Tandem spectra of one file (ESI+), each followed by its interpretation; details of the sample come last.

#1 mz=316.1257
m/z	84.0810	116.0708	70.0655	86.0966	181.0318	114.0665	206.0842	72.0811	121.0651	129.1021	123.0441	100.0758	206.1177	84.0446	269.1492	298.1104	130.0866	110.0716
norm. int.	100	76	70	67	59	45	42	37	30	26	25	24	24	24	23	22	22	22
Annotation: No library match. No formula scored well. Small ions: 130.0866 C6H12NO2+, 121.0651 C8H9O+, 116.0708 C5H10NO2+, 86.0966 C5H12N+, 84.0810 C5H10N+, 84.0446 C4H6NO+, 72.0811 C4H10N+, 70.0655 C4H8N+. Often a marker: 86.0966 (leucine or isoleucine immonium), 84.0810 (lysine or pipecolate immonium), 84.0446 (glutamate or glutamine fragment); isomers are possible. It comes off at 50 s.

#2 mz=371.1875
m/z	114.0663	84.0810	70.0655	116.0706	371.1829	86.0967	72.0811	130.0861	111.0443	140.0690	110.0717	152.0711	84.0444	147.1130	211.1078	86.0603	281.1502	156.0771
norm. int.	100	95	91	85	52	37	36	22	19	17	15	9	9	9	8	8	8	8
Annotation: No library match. No formula scored well. Small ions: 152.0711 C8H10NO2+, 116.0706 C5H10NO2+, 111.0443 C6H7O2+, 86.0967 C5H12N+, 86.0603 C4H8NO+, 84.0810 C5H10N+, 84.0444 C4H6NO+, 72.0811 C4H10N+, 70.0655 C4H8N+. Often a marker: 86.0967 (leucine or isoleucine immonium), 84.0810 (lysine or pipecolate immonium), 70.0655 (proline immonium); isomers are possible. It comes off at 53 s.

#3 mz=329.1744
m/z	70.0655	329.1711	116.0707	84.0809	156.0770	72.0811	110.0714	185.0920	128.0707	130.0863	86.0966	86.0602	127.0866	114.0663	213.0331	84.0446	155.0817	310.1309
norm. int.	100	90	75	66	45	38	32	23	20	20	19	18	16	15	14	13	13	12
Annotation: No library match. No formula scored well. Small ions: 116.0707 C5H10NO2+, 86.0966 C5H12N+, 86.0602 C4H8NO+, 84.0809 C5H10N+, 84.0446 C4H6NO+, 72.0811 C4H10N+, 70.0655 C4H8N+. Often a marker: 86.0966 (leucine or isoleucine immonium), 84.0809 (lysine or pipecolate immonium), 70.0655 (proline immonium); isomers are possible. It comes off at 31 s.

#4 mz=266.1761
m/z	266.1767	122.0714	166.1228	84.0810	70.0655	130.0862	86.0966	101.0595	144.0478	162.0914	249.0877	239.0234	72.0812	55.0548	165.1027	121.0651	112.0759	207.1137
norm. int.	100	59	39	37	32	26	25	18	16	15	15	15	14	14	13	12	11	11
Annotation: Best ion formula, uncertain: C15H24NO3+. A better scan would help confirm this. Confidence 0.56. It comes off at 77 s.
Peaks:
  266.1767: C15H24NO3+ (precursor)
  166.1228: C10H16NO+ (C5H8O2 lost)
  162.0914: C10H12NO+ (C5H12O2 lost)
  130.0862: C6H12NO2+ (C9H12O lost)
  121.0651: C8H9O+ (C7H15NO2 lost)
  112.0759: C6H10NO+ (C9H14O2 lost)
  101.0595: C5H9O2+ (C10H15NO lost)
  86.0966: C5H12N+ (C10H12O3 lost)
  84.0810: C5H10N+ (C10H14O3 lost)
  72.0812: C4H10N+ (C11H14O3 lost)
  70.0655: C4H8N+ (C11H16O3 lost)
  55.0548: C4H7+

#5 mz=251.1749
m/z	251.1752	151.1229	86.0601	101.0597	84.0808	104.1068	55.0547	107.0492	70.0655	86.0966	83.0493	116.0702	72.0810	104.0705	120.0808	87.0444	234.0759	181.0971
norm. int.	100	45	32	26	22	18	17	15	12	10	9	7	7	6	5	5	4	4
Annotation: Best ion formula, uncertain: C14H23N2O2+. A better scan would help confirm this. Confidence 0.57. It comes off at 106 s.
Peaks:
  251.1752: C14H23N2O2+ (precursor)
  181.0971: C9H13N2O2+ (C5H10 lost)
  151.1229: C9H15N2+ (C5H8O2 lost)
  120.0808: C8H10N+ (C6H13NO2 lost)
  116.0702: C5H10NO2+ (C9H13N lost)
  107.0492: C7H7O+ (C7H16N2O lost)
  104.1068: C5H14NO+ (C9H9NO lost)
  104.0705: C4H10NO2+ (C10H13N lost)
  101.0597: C5H9O2+ (C9H14N2 lost)
  87.0444: C4H7O2+ (C10H16N2 lost)
  86.0966: C5H12N+ (C9H11NO2 lost)
  86.0601: C4H8NO+ (C10H15NO lost)
  84.0808: C5H10N+ (C9H13NO2 lost)
  83.0493: C5H7O+ (C9H16N2O lost)
  72.0810: C4H10N+ (C10H13NO2 lost)
  70.0655: C4H8N+ (C10H15NO2 lost)
  55.0547: C4H7+ (C10H16N2O2 lost)

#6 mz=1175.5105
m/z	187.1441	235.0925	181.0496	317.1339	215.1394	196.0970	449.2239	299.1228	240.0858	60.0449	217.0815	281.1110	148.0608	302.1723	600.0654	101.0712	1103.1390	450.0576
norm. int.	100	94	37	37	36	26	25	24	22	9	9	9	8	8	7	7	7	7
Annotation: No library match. No formula scored well. Small ions: 101.0712 C4H9N2O+, 60.0449 C2H6NO+. It comes off at 80 s.

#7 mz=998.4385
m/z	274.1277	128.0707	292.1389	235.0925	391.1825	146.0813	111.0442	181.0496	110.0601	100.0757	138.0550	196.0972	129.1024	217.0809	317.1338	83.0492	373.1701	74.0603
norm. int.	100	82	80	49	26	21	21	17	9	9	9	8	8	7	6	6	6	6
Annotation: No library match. No formula scored well. Small ions: 146.0813 C6H12NO3+, 74.0603 C3H8NO+. It comes off at 44 s.

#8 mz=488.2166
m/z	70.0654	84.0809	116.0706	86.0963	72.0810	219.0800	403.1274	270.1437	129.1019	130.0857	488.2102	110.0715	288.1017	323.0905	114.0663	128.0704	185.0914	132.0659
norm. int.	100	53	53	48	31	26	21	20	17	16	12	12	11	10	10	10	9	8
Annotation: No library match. No formula scored well. Small ions: 132.0659 C5H10NO3+, 116.0706 C5H10NO2+, 86.0963 C5H12N+, 84.0809 C5H10N+, 72.0810 C4H10N+, 70.0654 C4H8N+. Often a marker: 86.0963 (leucine or isoleucine immonium), 84.0809 (lysine or pipecolate immonium), 70.0654 (proline immonium); isomers are possible. It comes off at 87 s.

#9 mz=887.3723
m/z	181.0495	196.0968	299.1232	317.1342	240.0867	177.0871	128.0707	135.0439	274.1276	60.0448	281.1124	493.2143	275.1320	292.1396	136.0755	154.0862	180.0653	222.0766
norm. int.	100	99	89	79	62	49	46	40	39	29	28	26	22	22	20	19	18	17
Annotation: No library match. No formula scored well. Small ions: 60.0448 C2H6NO+. It comes off at 24 s.

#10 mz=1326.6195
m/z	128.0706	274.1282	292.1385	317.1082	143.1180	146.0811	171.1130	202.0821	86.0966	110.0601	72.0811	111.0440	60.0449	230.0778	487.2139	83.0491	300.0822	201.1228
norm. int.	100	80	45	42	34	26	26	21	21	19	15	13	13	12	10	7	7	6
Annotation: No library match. No formula scored well. Small ions: 146.0811 C6H12NO3+, 86.0966 C5H12N+, 72.0811 C4H10N+, 60.0449 C2H6NO+. Often a marker: 86.0966 (leucine or isoleucine immonium); isomers are possible. It comes off at 110 s.

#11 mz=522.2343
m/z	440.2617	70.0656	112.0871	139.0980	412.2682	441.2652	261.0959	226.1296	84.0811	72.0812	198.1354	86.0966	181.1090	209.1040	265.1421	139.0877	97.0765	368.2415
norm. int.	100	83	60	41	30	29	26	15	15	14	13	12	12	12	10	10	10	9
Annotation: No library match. No formula scored well. Small ions: 97.0765 C5H9N2+, 86.0966 C5H12N+, 84.0811 C5H10N+, 72.0812 C4H10N+, 70.0656 C4H8N+. Often a marker: 70.0656 (proline immonium); isomers are possible. It comes off at 65 s.

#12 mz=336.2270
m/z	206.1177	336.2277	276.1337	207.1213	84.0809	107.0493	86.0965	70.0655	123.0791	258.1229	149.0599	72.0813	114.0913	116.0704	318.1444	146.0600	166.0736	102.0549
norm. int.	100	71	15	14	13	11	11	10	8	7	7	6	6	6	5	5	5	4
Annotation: Best ion formula, uncertain: C18H30N3O3+. Confidence 0.57. It comes off at 84 s.
Possible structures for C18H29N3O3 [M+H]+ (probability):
  CC(=O)NCCCCNCCCNC(=O)CCc1ccc(O)cc1 (in silico): 17%
  not listed: 83%
Peaks:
  336.2277: C18H30N3O3+ (precursor)
  206.1177: C12H16NO2+ (C6H14N2O lost)
  149.0599: C9H9O2+ (C9H21N3O lost)
  146.0600: C9H8NO+ (C9H22N2O2 lost)
  116.0704: C5H10NO2+
  114.0913: C6H12NO+
  107.0493: C7H7O+
  102.0549: C4H8NO2+
  86.0965: C5H12N+
  84.0809: C5H10N+
  72.0813: C4H10N+
  70.0655: C4H8N+

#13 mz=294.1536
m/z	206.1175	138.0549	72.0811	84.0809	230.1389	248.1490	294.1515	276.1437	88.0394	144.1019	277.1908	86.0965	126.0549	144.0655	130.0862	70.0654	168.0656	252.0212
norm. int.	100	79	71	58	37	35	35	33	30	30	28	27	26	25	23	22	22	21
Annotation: C12H24NO7+; most likely C12H23NO7 as [M+H]+. No structure assigned. Confidence 0.98. It comes off at 26 s.
Possible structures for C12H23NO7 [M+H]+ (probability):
  CC(C)CC(NC(C=O)C(O)C(O)C(O)CO)C(=O)O: 19%
  CC(C)CC(NCC(=O)C(O)C(O)C(O)CO)C(=O)O: 6%
  not listed: 75%
Peaks:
  294.1515: C12H24NO7+ (precursor)
  276.1437: C12H22NO6+ (H2O lost)
  248.1490: C11H22NO5+ (CH2O2 lost)
  230.1389: C11H20NO4+ (CH2O2 + H2O lost)
  144.1019: C7H14NO2+ (C5H10O5 lost)
  144.0655: C6H10NO3+ (C6H14O4 lost)
  138.0549: C7H8NO2+ (C5H16O5 lost)
  130.0862: C6H12NO2+ (C6H12O5 lost)
  126.0549: C6H8NO2+ (C6H16O5 lost)
  88.0394: C3H6NO2+
  86.0965: C5H12N+
  84.0809: C5H10N+
  72.0811: C4H10N+
  70.0654: C4H8N+

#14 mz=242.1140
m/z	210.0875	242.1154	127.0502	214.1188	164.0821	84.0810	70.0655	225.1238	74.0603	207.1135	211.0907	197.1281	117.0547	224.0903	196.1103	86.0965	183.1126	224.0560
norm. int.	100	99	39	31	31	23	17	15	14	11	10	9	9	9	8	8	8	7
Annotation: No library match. Formula candidates: C10H16N3O4+ 0.59. Top candidate: [M+H]+ of C10H15N3O4. If C10H16N3O4+: fragments: 214.1188 C9H16N3O3+, 210.0875 C9H12N3O3+, 183.1126 C9H15N2O2+, 164.0821 C8H10N3O+, 127.0502 C5H7N2O2+, 117.0547 C5H9O3+, 86.0965 C5H12N+, 84.0810 C5H10N+, 74.0603 C3H8NO+, 70.0655 C4H8N+. Losses from the precursor: CO to 214.1188, CH4O to 210.0875. It comes off at 33 s.

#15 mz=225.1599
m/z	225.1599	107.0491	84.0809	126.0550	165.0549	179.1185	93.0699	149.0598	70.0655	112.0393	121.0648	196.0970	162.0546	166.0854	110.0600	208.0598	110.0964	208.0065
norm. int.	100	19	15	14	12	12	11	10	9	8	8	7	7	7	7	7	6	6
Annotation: Best ion formula, uncertain: C12H21N2O2+. Confidence 0.66. It comes off at 107 s.
Peaks:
  225.1599: C12H21N2O2+ (precursor)
  179.1185: C10H15N2O+ (C2H6O lost)
  166.0854: C9H12NO2+ (C3H9N lost)
  126.0550: C6H8NO2+ (C6H13N lost)
  121.0648: C8H9O+ (C4H12N2O lost)
  112.0393: C5H6NO2+ (C7H15N lost)
  110.0964: C7H12N+ (C5H9NO2 lost)
  110.0600: C6H8NO+ (C6H13NO lost)
  107.0491: C7H7O+ (C5H14N2O lost)
  93.0699: C7H9+ (C5H12N2O2 lost)
  84.0809: C5H10N+ (C7H11NO2 lost)
  70.0655: C4H8N+ (C8H13NO2 lost)

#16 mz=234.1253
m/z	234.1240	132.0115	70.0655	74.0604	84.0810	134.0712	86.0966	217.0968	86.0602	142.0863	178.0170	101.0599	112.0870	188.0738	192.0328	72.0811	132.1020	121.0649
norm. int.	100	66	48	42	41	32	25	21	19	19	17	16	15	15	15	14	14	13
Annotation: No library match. No formula scored well. Small ions: 101.0599 C5H9O2+, 86.0966 C5H12N+, 86.0602 C4H8NO+, 84.0810 C5H10N+, 74.0604 C3H8NO+, 72.0811 C4H10N+, 70.0655 C4H8N+. Often a marker: 86.0966 (leucine or isoleucine immonium), 84.0810 (lysine or pipecolate immonium), 70.0655 (proline immonium); isomers are possible. It comes off at 34 s.

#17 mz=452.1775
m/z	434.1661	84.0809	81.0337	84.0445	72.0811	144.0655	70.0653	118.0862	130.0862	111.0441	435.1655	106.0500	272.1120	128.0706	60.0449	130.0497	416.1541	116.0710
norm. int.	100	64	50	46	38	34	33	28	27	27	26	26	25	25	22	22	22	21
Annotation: Best ion formula, uncertain: C18H30NO12+. A better scan would help confirm this. Confidence 0.82. It comes off at 21 s.
Peaks:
  434.1661: C18H28NO11+ (H2O lost)
  416.1541: C18H26NO10+ (2 H2O lost)
  272.1120: C12H18NO6+ (C6H12O6 lost)
  144.0655: C6H10NO3+
  130.0862: C6H12NO2+
  130.0497: C5H8NO3+
  128.0706: C6H10NO2+
  118.0862: C5H12NO2+
  116.0710: C5H10NO2+
  111.0441: C6H7O2+
  106.0500: C3H8NO3+
  84.0809: C5H10N+
  84.0445: C4H6NO+
  81.0337: C5H5O+
  72.0811: C4H10N+
  70.0653: C4H8N+
  60.0449: C2H6NO+

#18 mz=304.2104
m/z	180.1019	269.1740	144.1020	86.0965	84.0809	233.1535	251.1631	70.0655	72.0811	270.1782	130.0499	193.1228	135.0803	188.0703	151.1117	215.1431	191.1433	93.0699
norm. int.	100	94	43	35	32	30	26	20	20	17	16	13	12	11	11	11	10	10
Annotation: Best ion formula, uncertain: C15H30NO5+. Confidence 0.50. It comes off at 118 s.
Peaks:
  269.1740: C15H25O4+ (H2O + NH3 lost)
  251.1631: C15H23O3+ (2 H2O + NH3 lost)
  233.1535: C15H21O2+ (H9NO3 lost)
  215.1431: C15H19O+ (H11NO4 lost)
  193.1228: C12H17O2+ (C3H13NO3 lost)
  191.1433: C13H19O+ (C2H11NO4 lost)
  151.1117: C10H15O+ (C5H15NO4 lost)
  135.0803: C9H11O+ (C6H19NO4 lost)
  93.0699: C7H9+

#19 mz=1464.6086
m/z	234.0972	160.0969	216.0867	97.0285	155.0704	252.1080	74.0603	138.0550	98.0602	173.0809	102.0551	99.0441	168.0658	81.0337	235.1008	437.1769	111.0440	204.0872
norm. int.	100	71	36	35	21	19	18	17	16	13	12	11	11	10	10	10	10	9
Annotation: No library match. No formula scored well. Small ions: 168.0658 C8H10NO3+, 102.0551 C4H8NO2+, 81.0337 C5H5O+, 74.0603 C3H8NO+. It comes off at 70 s.

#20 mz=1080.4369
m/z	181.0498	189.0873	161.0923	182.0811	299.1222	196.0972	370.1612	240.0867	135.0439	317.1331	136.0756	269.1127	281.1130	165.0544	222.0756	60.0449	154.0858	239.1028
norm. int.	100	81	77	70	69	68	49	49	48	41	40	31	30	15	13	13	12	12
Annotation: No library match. No formula scored well. Small ions: 60.0449 C2H6NO+. It comes off at 86 s.

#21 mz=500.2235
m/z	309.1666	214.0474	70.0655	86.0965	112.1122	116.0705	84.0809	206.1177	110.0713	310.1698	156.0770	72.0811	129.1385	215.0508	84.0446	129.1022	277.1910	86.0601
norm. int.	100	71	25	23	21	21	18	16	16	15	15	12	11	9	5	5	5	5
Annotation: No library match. Formula candidates: C22H34N3O10+ 0.13. Small ions: 129.1385 C7H17N2+, 116.0705 C5H10NO2+, 112.1122 C7H14N+, 86.0965 C5H12N+, 84.0809 C5H10N+, 84.0446 C4H6NO+, 72.0811 C4H10N+, 70.0655 C4H8N+. Often a marker: 84.0809 (lysine or pipecolate immonium), 70.0655 (proline immonium); isomers are possible. It comes off at 117 s.

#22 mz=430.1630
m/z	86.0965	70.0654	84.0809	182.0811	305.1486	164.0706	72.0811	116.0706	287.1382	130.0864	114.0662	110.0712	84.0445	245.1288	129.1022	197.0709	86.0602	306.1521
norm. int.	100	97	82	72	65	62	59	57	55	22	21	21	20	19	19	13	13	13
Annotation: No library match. Formula candidates: C18H28N3O7S+ 0.10. Small ions: 116.0706 C5H10NO2+, 86.0965 C5H12N+, 86.0602 C4H8NO+, 84.0809 C5H10N+, 84.0445 C4H6NO+, 72.0811 C4H10N+, 70.0654 C4H8N+. Often a marker: 86.0965 (leucine or isoleucine immonium), 84.0809 (lysine or pipecolate immonium), 84.0445 (glutamate or glutamine fragment); isomers are possible. It comes off at 106 s.

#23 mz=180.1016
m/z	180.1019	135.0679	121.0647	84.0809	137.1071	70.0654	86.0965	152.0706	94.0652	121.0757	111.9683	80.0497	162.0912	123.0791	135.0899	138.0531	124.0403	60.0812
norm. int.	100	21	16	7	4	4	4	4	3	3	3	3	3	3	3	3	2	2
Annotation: C10H14NO2+; most likely C10H13NO2 as [M+H]+. No structure assigned. Confidence 0.82. It comes off at 28 s.
Peaks:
  180.1019: C10H14NO2+ (precursor)
  162.0912: C10H12NO+ (H2O lost)
  152.0706: C8H10NO2+ (C2H4 lost)
  135.0679: C8H9NO+•
  124.0403: C6H6NO2+ (C4H8 lost)
  121.0647: C8H9O+ (C2H5NO lost)
  94.0652: C6H8N+ (C4H6O2 lost)
  84.0809: C5H10N+ (C5H4O2 lost)
  80.0497: C5H6N+ (C5H8O2 lost)
  70.0654: C4H8N+ (C6H6O2 lost)
  60.0812: C3H10N+ (C7H4O2 lost)

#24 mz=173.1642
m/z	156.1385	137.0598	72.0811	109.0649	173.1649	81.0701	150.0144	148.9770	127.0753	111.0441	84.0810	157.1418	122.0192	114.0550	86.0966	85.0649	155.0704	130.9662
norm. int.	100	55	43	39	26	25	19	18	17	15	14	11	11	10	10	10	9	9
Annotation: Composition C9H21N2O+; not identified further. A better scan would help confirm this. It comes off at 43 s.

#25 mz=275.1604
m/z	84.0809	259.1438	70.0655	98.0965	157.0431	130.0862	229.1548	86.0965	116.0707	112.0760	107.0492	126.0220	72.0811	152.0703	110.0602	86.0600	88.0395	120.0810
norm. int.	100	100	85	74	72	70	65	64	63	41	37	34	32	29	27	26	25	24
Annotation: C12H23N2O5+; most likely C12H22N2O5 as [M+H]+. No structure assigned. Likely class: Carboxylic acids and derivatives. Confidence 0.88. It comes off at 43 s.
Peaks:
  229.1548: C11H21N2O3+ (CH2O2 lost)
  130.0862: C6H12NO2+ (C6H11NO3 lost)
  120.0810: C8H10N+ (C4H13NO5 lost)
  116.0707: C5H10NO2+ (C7H13NO3 lost)
  112.0760: C6H10NO+ (C6H13NO4 lost)
  110.0602: C6H8NO+ (C6H15NO4 lost)
  107.0492: C7H7O+ (C5H16N2O4 lost)
  98.0965: C6H12N+ (C6H11NO5 lost)
  88.0395: C3H6NO2+ (C9H17NO3 lost)
  86.0965: C5H12N+ (C7H11NO5 lost)
  86.0600: C4H8NO+ (C8H15NO4 lost)
  84.0809: C5H10N+ (C7H13NO5 lost)
  72.0811: C4H10N+
  70.0655: C4H8N+

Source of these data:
Organism: Mus musculus
Instrument: Q Exactive
Study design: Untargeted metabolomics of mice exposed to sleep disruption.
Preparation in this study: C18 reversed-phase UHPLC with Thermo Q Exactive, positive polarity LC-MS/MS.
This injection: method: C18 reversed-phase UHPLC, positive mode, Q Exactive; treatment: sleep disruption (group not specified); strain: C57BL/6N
Study: ONR MouseStudy
Keywords: Sleep disruption
Accession: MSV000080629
